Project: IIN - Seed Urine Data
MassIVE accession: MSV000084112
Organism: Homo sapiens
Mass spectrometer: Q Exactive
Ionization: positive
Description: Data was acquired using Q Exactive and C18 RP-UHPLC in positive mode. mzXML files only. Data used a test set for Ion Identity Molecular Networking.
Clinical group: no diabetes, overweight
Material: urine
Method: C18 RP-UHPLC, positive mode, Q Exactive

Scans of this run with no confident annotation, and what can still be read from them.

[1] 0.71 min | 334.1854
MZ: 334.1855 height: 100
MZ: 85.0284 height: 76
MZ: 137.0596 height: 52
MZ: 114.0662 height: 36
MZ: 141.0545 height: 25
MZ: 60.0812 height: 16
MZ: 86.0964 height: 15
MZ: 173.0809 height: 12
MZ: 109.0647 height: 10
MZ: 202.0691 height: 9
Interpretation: Probably CAR 8:1;O3, C15H27NO7, as [M+H]+. Confidence 0.75.
Peaks: m/z 334.1855 C15H28NO7+ (precursor) | m/z 173.0809 C8H13O4+ | m/z 141.0545 C7H9O3+ | m/z 137.0596 C8H9O2+ | m/z 109.0647 C7H9O+ | m/z 86.0964 C5H12N+ | m/z 85.0284 C4H5O2+ | m/z 60.0812 C3H10N+

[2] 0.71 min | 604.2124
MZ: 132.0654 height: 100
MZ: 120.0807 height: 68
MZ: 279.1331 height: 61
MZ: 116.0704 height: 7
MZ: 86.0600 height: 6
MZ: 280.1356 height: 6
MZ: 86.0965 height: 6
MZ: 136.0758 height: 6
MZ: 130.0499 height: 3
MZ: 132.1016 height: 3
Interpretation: By mass alone: 136.0758 C8H10NO+, 132.0654 C5H10NO3+, 120.0807 C8H10N+, 116.0704 C5H10NO2+, 86.0965 C5H12N+, 86.0600 C4H8NO+. No confident formula. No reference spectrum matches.

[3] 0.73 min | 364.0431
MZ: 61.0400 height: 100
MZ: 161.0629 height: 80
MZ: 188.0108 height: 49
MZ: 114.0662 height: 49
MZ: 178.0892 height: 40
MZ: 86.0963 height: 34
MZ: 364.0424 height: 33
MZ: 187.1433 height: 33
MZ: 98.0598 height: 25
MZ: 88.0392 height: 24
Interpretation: Losses from the precursor: C6H8O6 to 188.0108. By mass alone: 114.0662 C4H8N3O+, 88.0392 C3H6NO2+, 86.0963 C5H12N+. No confident formula. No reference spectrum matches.

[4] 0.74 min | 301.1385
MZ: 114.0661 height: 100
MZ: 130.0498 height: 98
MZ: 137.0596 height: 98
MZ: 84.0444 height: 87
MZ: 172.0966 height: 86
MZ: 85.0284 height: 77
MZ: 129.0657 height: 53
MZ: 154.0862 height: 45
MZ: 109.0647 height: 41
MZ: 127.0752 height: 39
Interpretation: Ion C13H21N2O6+, likely [M+H]+ of C13H20N2O6; structure open. Likely class: Carboxylic acids and derivatives. Confidence 0.93.
Peaks: m/z 172.0966 C8H14NO3+ | m/z 154.0862 C8H12NO2+ | m/z 137.0596 C8H9O2+ | m/z 130.0498 C5H8NO3+ | m/z 129.0657 C5H9N2O2+ | m/z 127.0752 C7H11O2+ | m/z 109.0647 C7H9O+ | m/z 85.0284 C4H5O2+ | m/z 84.0444 C4H6NO+

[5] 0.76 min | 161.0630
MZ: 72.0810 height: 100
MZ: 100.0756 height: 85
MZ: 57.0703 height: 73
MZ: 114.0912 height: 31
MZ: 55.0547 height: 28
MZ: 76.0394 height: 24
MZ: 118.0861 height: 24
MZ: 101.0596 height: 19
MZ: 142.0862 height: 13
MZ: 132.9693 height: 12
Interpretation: By mass alone: 101.0596 C5H9O2+, 100.0756 C5H10NO+, 57.0703 C4H9+, 55.0547 C4H7+. No confident formula. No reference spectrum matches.

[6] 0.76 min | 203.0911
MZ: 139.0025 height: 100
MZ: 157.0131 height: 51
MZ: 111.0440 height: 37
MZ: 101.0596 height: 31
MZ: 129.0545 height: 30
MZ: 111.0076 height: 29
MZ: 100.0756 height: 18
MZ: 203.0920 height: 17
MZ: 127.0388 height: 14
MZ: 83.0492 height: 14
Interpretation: Ion formula probably C9H15O5+.

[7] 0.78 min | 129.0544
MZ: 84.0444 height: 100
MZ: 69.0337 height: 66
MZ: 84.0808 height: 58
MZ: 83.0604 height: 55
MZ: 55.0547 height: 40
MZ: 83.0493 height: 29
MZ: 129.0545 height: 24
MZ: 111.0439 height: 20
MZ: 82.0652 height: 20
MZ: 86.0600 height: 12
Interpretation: Losses from the precursor: H2O to 111.0439, CH2O2 to 83.0493, C2H4O2 to 69.0337, C2H2O3 to 55.0547. By mass alone: 111.0439 C6H7O2+, 84.0444 C4H6NO+, 83.0604 C4H7N2+, 83.0493 C5H7O+, 69.0337 C4H5O+, 55.0547 C4H7+. No confident formula. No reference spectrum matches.

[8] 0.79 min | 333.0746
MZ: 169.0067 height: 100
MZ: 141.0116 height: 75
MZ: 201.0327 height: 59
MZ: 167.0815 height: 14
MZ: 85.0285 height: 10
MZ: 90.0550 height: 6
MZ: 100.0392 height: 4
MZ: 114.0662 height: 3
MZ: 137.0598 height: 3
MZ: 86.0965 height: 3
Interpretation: [M+H]+ of C12H16N2O7S, probably COC(=O)Cc1cn(C2OC(CO)C(O)C2O)c(=S)[nH]c1=O. Likely class: Pyrimidine nucleosides. Confidence 0.73.
Possible structures (probability): COC(=O)Cc1cn(C2OC(CO)C(O)C2O)c(=S)[nH]c1=O as [M+H]+, p=0.73 | COC(=O)CSc1[nH]c(=O)cc[n+]1C1OC(CO)C(O)C1O as [M+H]+, p=0.04 | none of these, p=0.23
Peaks: m/z 201.0327 C7H9N2O3S+ | m/z 169.0067 C6H5N2O2S+ | m/z 167.0815 C8H11N2O2+ | m/z 141.0116 C5H5N2OS+ | m/z 100.0392 C4H6NO2+ | m/z 90.0550 C3H8NO2+ | m/z 85.0285 C4H5O2+

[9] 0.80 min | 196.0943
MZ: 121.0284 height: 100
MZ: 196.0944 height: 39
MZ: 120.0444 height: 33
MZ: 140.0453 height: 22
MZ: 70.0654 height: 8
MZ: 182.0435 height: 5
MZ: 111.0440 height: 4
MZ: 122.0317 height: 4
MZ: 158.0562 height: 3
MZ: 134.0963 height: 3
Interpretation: By mass alone: 140.0453 C5H6N3O2+, 70.0654 C4H8N+. No confident formula. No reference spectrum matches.

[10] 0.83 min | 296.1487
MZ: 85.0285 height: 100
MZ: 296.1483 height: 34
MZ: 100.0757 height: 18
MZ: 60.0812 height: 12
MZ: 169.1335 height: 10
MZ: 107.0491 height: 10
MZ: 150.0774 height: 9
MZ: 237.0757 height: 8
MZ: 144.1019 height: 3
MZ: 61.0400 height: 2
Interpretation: Ion C15H22NO5+, likely [M+H]+ of C15H21NO5; structure open. Confidence 0.86.
Possible structures for C15H21NO5 [M+H]+ (probability): 4-hydroxyphenylacetoylcarnitine, C[N+](C)(C)CC(CC(=O)[O-])OC(=O)Cc1ccc(O)cc1, p=0.26 | none of these, p=0.74
Peaks: m/z 296.1483 C15H22NO5+ (precursor) | m/z 237.0757 C12H13O5+ loss of C3H9N | m/z 107.0491 C7H7O+ | m/z 100.0757 C5H10NO+ | m/z 85.0285 C4H5O2+ | m/z 60.0812 C3H10N+

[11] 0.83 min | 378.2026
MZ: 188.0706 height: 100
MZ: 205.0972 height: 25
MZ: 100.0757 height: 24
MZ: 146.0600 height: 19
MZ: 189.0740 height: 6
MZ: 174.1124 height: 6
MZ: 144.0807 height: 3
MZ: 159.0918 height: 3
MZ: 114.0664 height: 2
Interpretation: By mass alone: 174.1124 C8H16NO3+, 100.0757 C5H10NO+. Candidate ion formulas, none certain: C19H28N3O5+ 0.34. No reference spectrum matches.

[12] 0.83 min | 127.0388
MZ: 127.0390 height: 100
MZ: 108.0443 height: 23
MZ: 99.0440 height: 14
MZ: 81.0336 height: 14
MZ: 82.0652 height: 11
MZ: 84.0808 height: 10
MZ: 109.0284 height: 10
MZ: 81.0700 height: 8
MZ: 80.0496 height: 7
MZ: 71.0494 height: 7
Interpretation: Losses from the precursor: H2O to 109.0284, CO to 99.0440, CH2O2 to 81.0336. By mass alone: 109.0284 C6H5O2+, 99.0440 C5H7O2+, 81.0336 C5H5O+, 71.0494 C4H7O+. No confident formula. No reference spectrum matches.

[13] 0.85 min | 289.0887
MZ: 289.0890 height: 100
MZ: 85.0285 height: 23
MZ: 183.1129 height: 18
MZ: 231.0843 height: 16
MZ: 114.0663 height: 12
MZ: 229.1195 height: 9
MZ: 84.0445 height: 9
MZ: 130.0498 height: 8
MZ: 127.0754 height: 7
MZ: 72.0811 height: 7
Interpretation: By mass alone: 127.0754 C7H11O2+, 85.0285 C4H5O2+, 84.0445 C4H6NO+, 72.0811 C4H10N+. No confident formula. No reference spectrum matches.

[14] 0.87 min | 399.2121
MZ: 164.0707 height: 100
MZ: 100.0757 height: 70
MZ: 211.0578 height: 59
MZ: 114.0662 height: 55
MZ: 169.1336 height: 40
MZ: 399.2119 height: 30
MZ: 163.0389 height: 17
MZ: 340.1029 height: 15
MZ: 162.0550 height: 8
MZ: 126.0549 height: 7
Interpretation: By mass alone: 169.1336 C9H17N2O+, 126.0549 C6H8NO2+, 114.0662 C4H8N3O+, 100.0757 C5H10NO+. No confident formula. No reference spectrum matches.

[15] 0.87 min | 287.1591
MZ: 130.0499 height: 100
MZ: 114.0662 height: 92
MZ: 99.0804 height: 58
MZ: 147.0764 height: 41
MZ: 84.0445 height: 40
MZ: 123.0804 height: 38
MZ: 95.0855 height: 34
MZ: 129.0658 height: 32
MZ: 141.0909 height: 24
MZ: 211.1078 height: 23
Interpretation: Ion C13H23N2O5+, likely [M+H]+ of C13H22N2O5; structure open. Likely class: Carboxylic acids and derivatives. Confidence 0.79.
Peaks: m/z 211.1078 C10H15N2O3+ loss of C3H8O2 | m/z 147.0764 C5H11N2O3+ | m/z 141.0909 C8H13O2+ | m/z 130.0499 C5H8NO3+ | m/z 129.0658 C5H9N2O2+ | m/z 123.0804 C8H11O+ | m/z 99.0804 C6H11O+ | m/z 95.0855 C7H11+ | m/z 84.0445 C4H6NO+

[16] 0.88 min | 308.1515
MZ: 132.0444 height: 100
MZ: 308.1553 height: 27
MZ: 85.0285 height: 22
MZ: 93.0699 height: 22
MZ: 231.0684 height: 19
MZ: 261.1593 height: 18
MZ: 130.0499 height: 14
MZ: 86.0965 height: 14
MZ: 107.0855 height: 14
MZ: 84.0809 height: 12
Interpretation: Candidate ion formulas, none certain: C13H26NO5S+ 0.57. If right, neutral C13H25NO5S, [M+H]+. Under C13H26NO5S+: peaks explained: 231.0684 C10H15O4S+, 132.0444 C8H6NO+, 130.0499 C5H8NO3+, 107.0855 C8H11+, 93.0699 C7H9+, 86.0965 C5H12N+, 85.0285 C4H5O2+, 84.0809 C5H10N+. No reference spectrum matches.

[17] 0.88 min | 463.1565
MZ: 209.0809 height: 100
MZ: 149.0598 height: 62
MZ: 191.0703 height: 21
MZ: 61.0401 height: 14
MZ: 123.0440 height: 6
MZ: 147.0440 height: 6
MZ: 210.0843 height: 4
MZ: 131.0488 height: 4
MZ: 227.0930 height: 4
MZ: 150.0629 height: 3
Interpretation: By mass alone: 123.0440 C7H7O2+. Candidate ion formulas, none certain: C18H27N2O12+ 0.11. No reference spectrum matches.

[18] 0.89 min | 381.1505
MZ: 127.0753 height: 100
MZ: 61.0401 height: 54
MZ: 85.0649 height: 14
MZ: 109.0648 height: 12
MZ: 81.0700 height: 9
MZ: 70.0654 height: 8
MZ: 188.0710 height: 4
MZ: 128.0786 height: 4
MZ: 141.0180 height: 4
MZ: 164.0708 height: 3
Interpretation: By mass alone: 127.0753 C7H11O2+, 109.0648 C7H9O+, 85.0649 C5H9O+, 81.0700 C6H9+, 70.0654 C4H8N+. Candidate ion formulas, none certain: C14H25N2O10+ 0.41. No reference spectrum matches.

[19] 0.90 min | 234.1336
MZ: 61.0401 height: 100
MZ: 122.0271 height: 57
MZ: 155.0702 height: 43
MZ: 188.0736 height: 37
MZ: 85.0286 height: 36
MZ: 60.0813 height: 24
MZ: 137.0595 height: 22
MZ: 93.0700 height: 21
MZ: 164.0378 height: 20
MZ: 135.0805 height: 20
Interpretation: Composition C10H20NO5+; not identified further. This scan alone may not settle the call. Confidence 0.95.
Peaks: m/z 155.0702 C8H11O3+ loss of C2H9NO2 | m/z 137.0595 C8H9O2+ loss of C2H11NO3 | m/z 135.0805 C9H11O+ loss of CH9NO4 | m/z 93.0700 C7H9+ | m/z 85.0286 C4H5O2+

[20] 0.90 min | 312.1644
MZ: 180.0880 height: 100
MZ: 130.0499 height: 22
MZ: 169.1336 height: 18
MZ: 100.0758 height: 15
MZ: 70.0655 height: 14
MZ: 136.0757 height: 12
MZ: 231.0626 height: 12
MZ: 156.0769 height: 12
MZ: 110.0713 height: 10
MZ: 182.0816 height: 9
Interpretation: Composition C12H26NO8+; not identified further. This scan alone may not settle the call.

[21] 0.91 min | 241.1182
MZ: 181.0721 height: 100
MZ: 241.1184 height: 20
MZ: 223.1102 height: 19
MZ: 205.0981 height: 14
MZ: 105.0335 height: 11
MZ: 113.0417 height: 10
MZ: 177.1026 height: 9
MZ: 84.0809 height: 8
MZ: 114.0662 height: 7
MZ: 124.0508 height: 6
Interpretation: Composition C11H17N2O4+; not identified further. This scan alone may not settle the call.

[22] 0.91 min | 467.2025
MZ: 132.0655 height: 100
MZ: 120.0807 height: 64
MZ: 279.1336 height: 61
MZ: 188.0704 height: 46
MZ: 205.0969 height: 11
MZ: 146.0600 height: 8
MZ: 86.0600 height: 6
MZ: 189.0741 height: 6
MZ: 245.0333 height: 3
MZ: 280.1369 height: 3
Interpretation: By mass alone: 132.0655 C5H10NO3+, 120.0807 C8H10N+, 86.0600 C4H8NO+. Candidate ion formulas, none certain: C23H35N2O4S2+ 0.23. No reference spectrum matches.

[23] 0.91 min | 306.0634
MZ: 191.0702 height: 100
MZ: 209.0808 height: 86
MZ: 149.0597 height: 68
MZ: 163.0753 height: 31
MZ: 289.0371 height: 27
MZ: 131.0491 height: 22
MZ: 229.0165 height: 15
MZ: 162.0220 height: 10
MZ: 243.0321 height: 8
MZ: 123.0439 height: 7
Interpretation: Ion formula probably C11H16NO7S+. Another ion of the same compound would help confirm this. Confidence 0.68.
Peaks: m/z 289.0371 C11H13O7S+ loss of NH3 | m/z 243.0321 C10H11O5S+ loss of CH5NO2 | m/z 229.0165 C9H9O5S+ loss of C2H7NO2 | m/z 209.0808 C11H13O4+ loss of H3NO3S | m/z 163.0753 C10H11O2+ | m/z 162.0220 C5H8NO3S+ | m/z 149.0597 C9H9O2+ | m/z 131.0491 C9H7O+ | m/z 123.0439 C7H7O2+

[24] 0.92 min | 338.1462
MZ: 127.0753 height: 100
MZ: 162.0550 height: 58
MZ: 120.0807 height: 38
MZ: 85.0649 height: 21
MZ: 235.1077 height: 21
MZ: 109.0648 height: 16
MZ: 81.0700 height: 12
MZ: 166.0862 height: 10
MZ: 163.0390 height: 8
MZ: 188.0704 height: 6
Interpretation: By mass alone: 127.0753 C7H11O2+, 120.0807 C8H10N+, 109.0648 C7H9O+, 85.0649 C5H9O+, 81.0700 C6H9+. No confident formula. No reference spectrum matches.

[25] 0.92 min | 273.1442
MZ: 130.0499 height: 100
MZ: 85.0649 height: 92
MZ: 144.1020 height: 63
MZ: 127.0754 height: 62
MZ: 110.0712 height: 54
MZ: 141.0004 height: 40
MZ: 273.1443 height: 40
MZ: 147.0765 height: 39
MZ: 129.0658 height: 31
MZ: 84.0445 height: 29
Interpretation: Ion C12H21N2O5+, likely [M+H]+ of C12H20N2O5; structure open. Likely class: Carboxylic acids and derivatives. Confidence 0.82.
Peaks: m/z 273.1443 C12H21N2O5+ (precursor) | m/z 147.0765 C5H11N2O3+ | m/z 144.1020 C7H14NO2+ | m/z 130.0499 C5H8NO3+ | m/z 129.0658 C5H9N2O2+ | m/z 127.0754 C7H11O2+ | m/z 85.0649 C5H9O+ | m/z 84.0445 C4H6NO+

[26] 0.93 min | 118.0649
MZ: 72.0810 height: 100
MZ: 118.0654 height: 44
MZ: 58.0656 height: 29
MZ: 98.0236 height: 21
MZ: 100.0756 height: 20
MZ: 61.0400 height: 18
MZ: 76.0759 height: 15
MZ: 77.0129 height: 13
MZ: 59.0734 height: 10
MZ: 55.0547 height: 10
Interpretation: Ion formula probably C8H8N+.

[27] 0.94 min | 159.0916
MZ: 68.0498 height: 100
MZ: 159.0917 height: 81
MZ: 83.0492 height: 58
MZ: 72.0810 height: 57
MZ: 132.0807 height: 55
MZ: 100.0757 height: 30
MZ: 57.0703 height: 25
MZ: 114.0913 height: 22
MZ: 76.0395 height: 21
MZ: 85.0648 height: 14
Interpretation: Ion formula probably C10H11N2+.

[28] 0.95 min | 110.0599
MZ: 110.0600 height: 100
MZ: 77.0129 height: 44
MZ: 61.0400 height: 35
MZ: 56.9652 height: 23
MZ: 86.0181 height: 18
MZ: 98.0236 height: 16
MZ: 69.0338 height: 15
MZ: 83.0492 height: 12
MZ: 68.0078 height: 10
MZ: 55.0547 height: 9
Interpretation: Ion formula probably C6H8NO+. Some main peaks are unassigned, so the spectrum may be mixed.

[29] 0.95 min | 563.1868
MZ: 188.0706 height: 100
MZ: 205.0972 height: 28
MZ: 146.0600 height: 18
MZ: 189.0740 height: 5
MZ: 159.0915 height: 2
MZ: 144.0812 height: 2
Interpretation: Candidate ion formulas, none certain: C26H31N2O12+ 0.39. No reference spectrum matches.

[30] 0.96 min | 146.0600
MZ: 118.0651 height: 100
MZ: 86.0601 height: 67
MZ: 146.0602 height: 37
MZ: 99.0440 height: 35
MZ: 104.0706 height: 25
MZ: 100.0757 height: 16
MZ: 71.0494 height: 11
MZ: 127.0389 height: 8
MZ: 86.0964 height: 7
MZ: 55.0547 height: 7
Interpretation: Composition C9H8NO+; not identified further. Possibly formed in the source.

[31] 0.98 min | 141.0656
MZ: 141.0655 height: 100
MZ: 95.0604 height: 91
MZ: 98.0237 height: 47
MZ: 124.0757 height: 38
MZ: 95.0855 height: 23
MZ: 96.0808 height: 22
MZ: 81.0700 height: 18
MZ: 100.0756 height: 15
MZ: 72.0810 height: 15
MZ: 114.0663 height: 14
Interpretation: Ion C6H9N2O2+, likely [M+H]+ of C6H8N2O2; structure open. Confidence 0.89.
Peaks: m/z 141.0655 C6H9N2O2+ (precursor) | m/z 98.0237 C4H4NO2+ loss of C2H5N | m/z 95.0604 C5H7N2+ loss of CH2O2

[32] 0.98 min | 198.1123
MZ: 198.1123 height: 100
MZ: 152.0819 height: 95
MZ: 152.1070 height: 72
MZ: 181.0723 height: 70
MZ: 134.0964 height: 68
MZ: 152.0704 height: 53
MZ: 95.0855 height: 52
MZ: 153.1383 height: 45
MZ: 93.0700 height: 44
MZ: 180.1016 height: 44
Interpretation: Ion C10H16NO3+, likely [M+H]+ of C10H15NO3; structure open. Confidence 0.91.
Peaks: m/z 198.1123 C10H16NO3+ (precursor) | m/z 180.1016 C10H14NO2+ loss of H2O | m/z 152.1070 C9H14NO+ loss of CH2O2 | m/z 152.0704 C8H10NO2+ loss of C2H6O | m/z 134.0964 C9H12N+ loss of CH2O2 + H2O | m/z 95.0855 C7H11+ | m/z 93.0700 C7H9+

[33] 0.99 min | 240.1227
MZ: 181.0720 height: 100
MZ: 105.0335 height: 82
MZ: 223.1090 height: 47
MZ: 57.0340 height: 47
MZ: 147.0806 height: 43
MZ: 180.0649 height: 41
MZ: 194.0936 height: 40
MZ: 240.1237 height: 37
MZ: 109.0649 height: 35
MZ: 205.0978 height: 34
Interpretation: Ion formula probably C12H18NO4+. Confidence 0.81.
Peaks: m/z 240.1237 C12H18NO4+ (precursor) | m/z 194.0936 C11H14O3+• | m/z 180.0649 C9H10NO3+ loss of C3H8O | m/z 147.0806 C10H11O+ loss of C2H7NO3 | m/z 109.0649 C7H9O+ | m/z 105.0335 C7H5O+ | m/z 57.0340 C3H5O+

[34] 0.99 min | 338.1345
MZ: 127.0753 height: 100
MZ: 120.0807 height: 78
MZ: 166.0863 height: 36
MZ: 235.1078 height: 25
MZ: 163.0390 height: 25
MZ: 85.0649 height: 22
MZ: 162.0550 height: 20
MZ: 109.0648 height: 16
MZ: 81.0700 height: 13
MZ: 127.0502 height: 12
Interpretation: [M+H]+ of C15H19N3O6; a weak lead is Asp-Gly-Phe, NC(CC(=O)O)C(=O)NCC(=O)NC(Cc1ccccc1)C(=O)O or something close to it. Confidence 0.51.
Possible structures for C15H19N3O6 [M+H]+ (probability): Asp-Gly-Phe, NC(CC(=O)O)C(=O)NCC(=O)NC(Cc1ccccc1)C(=O)O, p=0.22 | none of these, p=0.78
Peaks: m/z 235.1078 C12H15N2O3+ | m/z 166.0863 C9H12NO2+ | m/z 163.0390 C9H7O3+ | m/z 162.0550 C9H8NO2+ | m/z 127.0753 C7H11O2+ | m/z 127.0502 C5H7N2O2+ | m/z 120.0807 C8H10N+ | m/z 109.0648 C7H9O+ | m/z 85.0649 C5H9O+ | m/z 81.0700 C6H9+
